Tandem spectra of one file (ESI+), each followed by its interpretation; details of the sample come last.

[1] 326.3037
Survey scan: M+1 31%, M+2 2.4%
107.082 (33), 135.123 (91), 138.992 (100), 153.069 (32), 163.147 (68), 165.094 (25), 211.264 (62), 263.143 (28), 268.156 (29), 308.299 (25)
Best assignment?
Composition C20H40NO2+; not identified further. A better scan would help confirm this. Much of the strong signal is not assigned to this ion. Eluted at 2.5 min. Collision energy 20.

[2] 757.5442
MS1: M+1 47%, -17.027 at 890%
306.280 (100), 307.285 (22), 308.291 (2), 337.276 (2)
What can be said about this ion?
[M+NH4]+ of C41H74NO8P; a weak lead is LNAPE 18:2/N-18:2, CCCCCC=CCC=CCCCCCCCC(=O)NCCOP(=O)(O)OCC(O)COC(=O)CCCCCCCC=CCC=CCCCCC or something close to it. Eluted at 3.6 min. Collision energy 20.
Chance of each structure for C41H74NO8P [M+NH4]+: LNAPE 18:2/N-18:2, CCCCCC=CCC=CCCCCCCCC(=O)NCCOP(=O)(O)OCC(O)COC(=O)CCCCCCCC=CCC=CCCCCC 51%; none of these 49%
Peak assignments: 306.280 C20H36NO+

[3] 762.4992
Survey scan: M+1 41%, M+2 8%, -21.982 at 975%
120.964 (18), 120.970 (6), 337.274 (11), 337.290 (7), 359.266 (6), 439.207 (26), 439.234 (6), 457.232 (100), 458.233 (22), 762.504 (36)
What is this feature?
[M+Na]+ of C41H74NO8P; a weak lead is LNAPE 18:2/N-18:2, CCCCCC=CCC=CCCCCCCCC(=O)NCCOP(=O)(O)OCC(O)COC(=O)CCCCCCCC=CCC=CCCCCC or something close to it. Class: Glycerophospholipids. A better scan would help confirm this. Eluted at 3.6 min. Collision energy 20.
Chance of each structure for C41H74NO8P [M+Na]+: LNAPE 18:2/N-18:2, CCCCCC=CCC=CCCCCCCCC(=O)NCCOP(=O)(O)OCC(O)COC(=O)CCCCCCCC=CCC=CCCCCC 61%; none of these 39%
Peak assignments: 337.290 C25H37+; 439.207 C20H35NNaO6P+•; 762.504 precursor

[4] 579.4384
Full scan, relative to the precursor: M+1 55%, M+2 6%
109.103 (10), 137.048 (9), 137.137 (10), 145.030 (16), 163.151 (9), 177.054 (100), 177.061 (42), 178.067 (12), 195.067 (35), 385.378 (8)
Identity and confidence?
Tentative composition C38H59O4+. A better scan would help confirm this. Eluted at 5.2 min. Collision energy 20.

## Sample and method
Listed for the study as a whole: Oryza sativa, blank sample, Lactuca sativa var. capitata, Allium cepa
MS platform: Waters Xevo G2 Q-Tof
Sample metadata: organism: Triticum aestivum; cultivar: Norin 61; tissue: Endosperm
Project: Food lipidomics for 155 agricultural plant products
